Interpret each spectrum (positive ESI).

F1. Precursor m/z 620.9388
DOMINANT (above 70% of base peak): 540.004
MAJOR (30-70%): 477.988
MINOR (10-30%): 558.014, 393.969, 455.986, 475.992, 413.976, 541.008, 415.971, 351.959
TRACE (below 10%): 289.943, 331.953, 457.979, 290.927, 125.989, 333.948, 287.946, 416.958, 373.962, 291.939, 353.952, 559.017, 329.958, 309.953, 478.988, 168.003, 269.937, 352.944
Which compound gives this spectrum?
Likely inorganic or metal-containing ion. (p = 0.80). Retention 302 s.

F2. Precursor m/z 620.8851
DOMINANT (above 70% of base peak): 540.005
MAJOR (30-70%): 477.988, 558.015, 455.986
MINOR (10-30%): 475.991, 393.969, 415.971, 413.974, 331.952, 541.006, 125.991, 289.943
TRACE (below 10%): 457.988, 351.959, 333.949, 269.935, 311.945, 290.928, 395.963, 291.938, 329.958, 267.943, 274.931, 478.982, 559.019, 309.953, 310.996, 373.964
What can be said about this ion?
Likely inorganic or metal-containing ion. (p = 0.80). Retention 382 s.

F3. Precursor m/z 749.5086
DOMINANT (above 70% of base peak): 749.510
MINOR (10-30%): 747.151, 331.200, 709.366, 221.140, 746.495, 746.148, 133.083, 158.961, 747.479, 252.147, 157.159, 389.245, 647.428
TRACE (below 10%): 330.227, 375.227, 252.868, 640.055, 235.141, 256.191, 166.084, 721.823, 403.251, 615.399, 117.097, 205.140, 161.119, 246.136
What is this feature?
Best ion formula, uncertain: C39H75NO10P+. The selected precursor is its M+1 isotope peak. Retention 794 s.

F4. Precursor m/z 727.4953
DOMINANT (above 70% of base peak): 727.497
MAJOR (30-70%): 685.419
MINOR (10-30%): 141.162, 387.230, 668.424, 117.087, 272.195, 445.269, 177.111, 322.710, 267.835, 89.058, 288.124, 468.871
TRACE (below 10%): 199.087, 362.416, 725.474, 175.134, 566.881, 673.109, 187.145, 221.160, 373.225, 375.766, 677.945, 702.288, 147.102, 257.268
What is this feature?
Precursor loses C3H9N to 668.424. Small ions: 141.162 C10H21+, 89.058 C4H9O2+. Retention 794 s.

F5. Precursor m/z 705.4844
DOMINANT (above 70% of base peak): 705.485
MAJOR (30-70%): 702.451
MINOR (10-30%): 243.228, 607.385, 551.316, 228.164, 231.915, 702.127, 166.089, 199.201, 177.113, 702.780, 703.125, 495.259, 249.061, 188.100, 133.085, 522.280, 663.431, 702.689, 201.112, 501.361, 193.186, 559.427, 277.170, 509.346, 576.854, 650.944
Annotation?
Best ion formula, uncertain: C39H71NaO7P+. Another ion of the same compound would help confirm this. Retention 798 s.

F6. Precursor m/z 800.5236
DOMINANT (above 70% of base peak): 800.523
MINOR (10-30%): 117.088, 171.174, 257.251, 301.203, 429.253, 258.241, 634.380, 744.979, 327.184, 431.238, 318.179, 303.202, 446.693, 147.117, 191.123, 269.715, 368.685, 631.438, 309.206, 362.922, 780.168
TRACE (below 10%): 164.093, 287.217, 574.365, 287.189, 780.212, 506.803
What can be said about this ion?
Best ion formula, uncertain: C44H76NNaO8P+. Another ion of the same compound would help confirm this. Retention 800 s.

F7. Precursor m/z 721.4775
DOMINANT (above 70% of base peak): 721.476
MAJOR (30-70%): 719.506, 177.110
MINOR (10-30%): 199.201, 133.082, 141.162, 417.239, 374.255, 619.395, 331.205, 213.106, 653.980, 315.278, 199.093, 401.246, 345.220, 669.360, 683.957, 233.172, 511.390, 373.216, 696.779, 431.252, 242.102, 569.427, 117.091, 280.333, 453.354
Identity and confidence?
Small ions: 141.162 C10H21+, 117.091 C6H13O2+. Retention 810 s.

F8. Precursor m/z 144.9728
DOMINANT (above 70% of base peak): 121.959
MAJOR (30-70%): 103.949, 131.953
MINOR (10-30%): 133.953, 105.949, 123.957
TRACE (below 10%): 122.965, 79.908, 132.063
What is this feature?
Likely inorganic or metal-containing ion. (p = 0.80). Retention 841 s.

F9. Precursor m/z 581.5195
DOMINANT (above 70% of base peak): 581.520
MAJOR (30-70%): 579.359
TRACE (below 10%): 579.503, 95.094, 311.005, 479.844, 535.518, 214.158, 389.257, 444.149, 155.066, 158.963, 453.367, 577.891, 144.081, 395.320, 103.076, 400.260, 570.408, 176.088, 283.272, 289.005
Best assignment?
Small ions: 144.081 C10H10N+, 103.076 C5H11O2+. Retention 863 s.

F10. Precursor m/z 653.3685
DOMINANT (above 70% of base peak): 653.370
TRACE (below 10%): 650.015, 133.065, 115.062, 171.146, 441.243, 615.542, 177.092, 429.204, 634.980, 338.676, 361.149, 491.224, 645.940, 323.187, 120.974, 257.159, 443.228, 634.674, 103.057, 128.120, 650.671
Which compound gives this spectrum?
Best ion formula, uncertain: C39H49N4O5+. Retention 919 s.

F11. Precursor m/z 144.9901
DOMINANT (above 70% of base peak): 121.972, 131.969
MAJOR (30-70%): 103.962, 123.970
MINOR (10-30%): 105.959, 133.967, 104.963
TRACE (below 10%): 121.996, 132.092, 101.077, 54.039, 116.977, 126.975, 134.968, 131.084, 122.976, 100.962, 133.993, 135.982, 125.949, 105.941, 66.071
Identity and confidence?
Likely inorganic or metal-containing ion. (p = 0.80). Retention 971 s.

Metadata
MS platform: maXis
Method: aqueous extract, maXis
Run type: blank
Title: Human dataset
